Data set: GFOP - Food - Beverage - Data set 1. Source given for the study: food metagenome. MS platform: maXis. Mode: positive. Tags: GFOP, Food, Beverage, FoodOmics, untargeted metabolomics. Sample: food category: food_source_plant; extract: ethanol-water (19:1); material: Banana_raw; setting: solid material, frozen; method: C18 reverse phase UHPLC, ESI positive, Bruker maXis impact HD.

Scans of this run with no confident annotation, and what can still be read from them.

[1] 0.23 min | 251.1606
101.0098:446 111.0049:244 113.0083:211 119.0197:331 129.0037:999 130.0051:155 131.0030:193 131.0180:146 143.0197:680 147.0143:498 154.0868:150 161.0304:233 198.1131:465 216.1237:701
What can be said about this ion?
Mass differences fit H2O + NH3 to 216.1237. Composition C10H23N2O5+; not identified further. This scan alone may not settle the call. Some main peaks are unassigned, so the spectrum may be mixed.

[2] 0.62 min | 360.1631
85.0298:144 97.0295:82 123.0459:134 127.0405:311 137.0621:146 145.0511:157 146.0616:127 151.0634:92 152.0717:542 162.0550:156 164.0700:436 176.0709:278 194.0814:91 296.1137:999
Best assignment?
Tentative composition C14H27NNaO8+. Another ion of the same compound would help confirm this. Confidence 0.60.

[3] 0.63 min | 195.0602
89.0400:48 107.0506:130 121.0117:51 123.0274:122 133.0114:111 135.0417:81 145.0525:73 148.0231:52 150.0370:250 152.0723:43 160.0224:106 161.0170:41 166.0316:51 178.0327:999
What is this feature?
Mass differences fit H2O + NH3 to 160.0224. Formula candidates: C9H11N2OS+ 0.76. The first would be C9H10N2OS as [M+H]+. Assuming C9H11N2OS+: main product ions: 178.0327 C9H8NOS+, 107.0506 C7H7O+.

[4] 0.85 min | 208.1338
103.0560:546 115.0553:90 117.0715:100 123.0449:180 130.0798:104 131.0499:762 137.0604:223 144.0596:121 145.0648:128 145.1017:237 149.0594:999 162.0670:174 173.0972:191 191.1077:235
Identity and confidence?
Mass differences fit NH3 to 191.1077, H2O + NH3 to 173.0972, C3H9NO2 to 117.0715. Fragment formulas: 191.1077 C12H15O2+, 173.0972 C12H13O+, 145.1017 C11H13+, 137.0604 C8H9O2+, 131.0499 C9H7O+, 123.0449 C7H7O2+. Composition C12H18NO2+; not identified further. Confidence 0.99.

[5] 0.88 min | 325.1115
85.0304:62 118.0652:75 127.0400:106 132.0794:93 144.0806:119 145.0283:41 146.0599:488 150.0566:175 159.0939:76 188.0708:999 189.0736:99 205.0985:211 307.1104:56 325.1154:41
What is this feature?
Fragments with one fitting formula: 127.0400 C6H7O3+, 118.0652 C8H8N+.

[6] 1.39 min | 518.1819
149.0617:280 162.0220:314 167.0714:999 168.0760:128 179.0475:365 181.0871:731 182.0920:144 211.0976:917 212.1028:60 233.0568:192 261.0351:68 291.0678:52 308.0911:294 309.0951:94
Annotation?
Peaks explained: 233.0568 C11H9N2O4+, 211.0976 C11H15O4+, 181.0871 C10H13O3+, 167.0714 C9H11O3+. C21H32N3O10S+; most likely C21H31N3O10S as [M+H]+. No structure assigned. Confidence 0.87.
Ranked candidates for C21H31N3O10S [M+H]+: 0.22 COc1cc(C(CCO)SCC(NC(=O)CCC(N)C(=O)O)C(=O)NCC(=O)O)cc(OC)c1O (in silico); 0.78 something else

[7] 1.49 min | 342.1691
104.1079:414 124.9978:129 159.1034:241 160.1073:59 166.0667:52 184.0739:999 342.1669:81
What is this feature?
Fragments: 184.0739 C5H15NO4P+, 104.1079 C5H14NO+. Tentatively the lipid LPC 5:0 (C13H28NO7P, [M+H]+). Confidence 0.52.

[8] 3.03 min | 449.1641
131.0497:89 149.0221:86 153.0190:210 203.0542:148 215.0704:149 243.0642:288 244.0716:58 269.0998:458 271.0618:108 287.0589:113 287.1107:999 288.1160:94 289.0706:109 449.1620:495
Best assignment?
Mass differences fit C6H10O5 to 287.1107, C6H12O6 to 269.0998. Tentative composition C17H30NaO12+. This scan alone may not settle the call. Confidence 0.70.

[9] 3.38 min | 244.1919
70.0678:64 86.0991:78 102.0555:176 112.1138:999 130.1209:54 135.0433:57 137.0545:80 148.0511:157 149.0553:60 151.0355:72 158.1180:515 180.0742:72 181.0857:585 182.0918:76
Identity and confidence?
Main product ions: 158.1180 C8H16NO2+, 102.0555 C4H8NO2+. Composition C13H26NO3+; not identified further. Some main peaks are unassigned, so the spectrum may be mixed.

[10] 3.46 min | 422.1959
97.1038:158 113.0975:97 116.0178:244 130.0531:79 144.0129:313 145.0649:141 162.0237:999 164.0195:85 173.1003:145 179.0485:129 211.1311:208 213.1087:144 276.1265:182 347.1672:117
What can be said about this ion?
Fragments: 276.1265 C15H18NO4+, 211.1311 C7H19N2O5+, 173.1003 C9H17OS+, 162.0237 C5H8NO3S+, 144.0129 C5H6NO2S+, 116.0178 C4H6NOS+. C17H32N3O7S+; most likely C17H31N3O7S as [M+H]+. No structure assigned. Likely class: Carboxylic acids and derivatives. Confidence 0.82.
Ranked candidates for C17H31N3O7S [M+H]+: 0.10 CCCCC(CCO)SCC(NC(=O)CCC(N)C(=O)O)C(=O)NCC(=O)O (in silico); 0.08 CCCC(C)(CCO)SCC(NC(=O)CCC(N)C(=O)O)C(=O)NCC(=O)O; 0.06 CCCCCC(CO)SCC(NC(=O)CCC(N)C(=O)O)C(=O)NCC(=O)O (in silico); 0.05 CCCCCC(O)CSCC(NC(=O)CCC(N)C(=O)O)C(=O)NCC(=O)O (in silico); 0.71 something else

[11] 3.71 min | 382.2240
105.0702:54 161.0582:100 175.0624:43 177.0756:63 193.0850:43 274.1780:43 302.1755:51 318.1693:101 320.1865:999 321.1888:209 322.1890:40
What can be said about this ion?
Assigned ions: 320.1865 C18H26NO4+, 105.0702 C8H9+. Tentative composition C20H32NO6+. Confidence 0.71.

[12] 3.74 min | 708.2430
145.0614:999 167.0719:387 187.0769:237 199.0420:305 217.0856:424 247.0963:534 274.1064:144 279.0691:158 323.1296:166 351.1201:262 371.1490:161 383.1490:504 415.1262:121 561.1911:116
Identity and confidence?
Tentative composition C33H40NO16+. What was isolated is the M+2 isotope of that ion.

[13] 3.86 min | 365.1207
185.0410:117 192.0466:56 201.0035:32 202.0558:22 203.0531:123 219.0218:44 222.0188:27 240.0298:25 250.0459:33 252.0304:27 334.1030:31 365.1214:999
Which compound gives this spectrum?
Tentative composition C16H22NaO8+. This scan alone may not settle the call.

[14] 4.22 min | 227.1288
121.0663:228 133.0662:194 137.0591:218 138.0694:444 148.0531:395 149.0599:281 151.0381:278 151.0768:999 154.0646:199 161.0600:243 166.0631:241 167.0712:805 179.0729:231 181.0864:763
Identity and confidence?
Mass differences fit C2H6O to 181.0864. Assigned ions: 181.0864 C10H13O3+, 167.0712 C9H11O3+, 151.0768 C9H11O2+, 149.0599 C9H9O2+. C12H19O4+; most likely C12H18O4 as [M+H]+. No structure assigned. Confidence 0.75.
Ranked candidates for C12H18O4 [M+H]+: 0.04 1,2-Dimethoxy-4-(1,2-dimethoxyethyl)-benzene, COCC(OC)c1ccc(OC)c(OC)c1; 0.03 2,3,4-trimethoxy-5-propylphenol, CCCc1cc(O)c(OC)c(OC)c1OC; 0.03 4-(2,2-dimethoxyethyl)-1,2-dimethoxybenzene, COc1ccc(CC(OC)OC)cc1OC; 0.90 something else

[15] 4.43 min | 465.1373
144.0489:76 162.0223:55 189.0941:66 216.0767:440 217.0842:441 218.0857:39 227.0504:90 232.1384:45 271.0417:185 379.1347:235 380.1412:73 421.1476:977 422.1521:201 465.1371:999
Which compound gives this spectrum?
Mass differences fit CO2 to 421.1476. Tentative composition C20H26NaO11+. This scan alone may not settle the call. Confidence 0.80.

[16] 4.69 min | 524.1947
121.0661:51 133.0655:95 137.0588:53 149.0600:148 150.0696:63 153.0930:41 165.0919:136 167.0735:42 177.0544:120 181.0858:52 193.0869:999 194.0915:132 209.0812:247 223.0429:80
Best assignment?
Main product ions: 209.0812 C11H13O4+, 193.0869 C11H13O3+, 165.0919 C10H13O2+, 149.0600 C9H9O2+. Tentative composition C25H34NO9S+. Confidence 0.63.

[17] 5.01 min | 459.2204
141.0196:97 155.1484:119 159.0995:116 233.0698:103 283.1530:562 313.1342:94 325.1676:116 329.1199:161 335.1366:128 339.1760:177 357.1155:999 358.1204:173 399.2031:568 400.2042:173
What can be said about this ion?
Tentative composition C20H36NaO10+. This scan alone may not settle the call.

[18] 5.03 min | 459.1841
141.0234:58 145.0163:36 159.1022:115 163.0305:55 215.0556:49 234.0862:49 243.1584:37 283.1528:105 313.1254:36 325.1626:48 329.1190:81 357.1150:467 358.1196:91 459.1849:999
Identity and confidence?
Mass differences fit C6H8O6 to 283.1528. Tentative composition C19H32NaO11+. This scan alone may not settle the call.

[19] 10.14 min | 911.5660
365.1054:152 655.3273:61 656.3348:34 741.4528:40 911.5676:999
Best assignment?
Tentative composition C47H85NaO13P+. Another ion of the same compound would help confirm this. Confidence 0.83.

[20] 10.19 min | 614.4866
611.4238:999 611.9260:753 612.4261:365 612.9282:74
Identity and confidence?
Tentative composition C39H65O5+. What was isolated is the M+1 isotope of that ion.
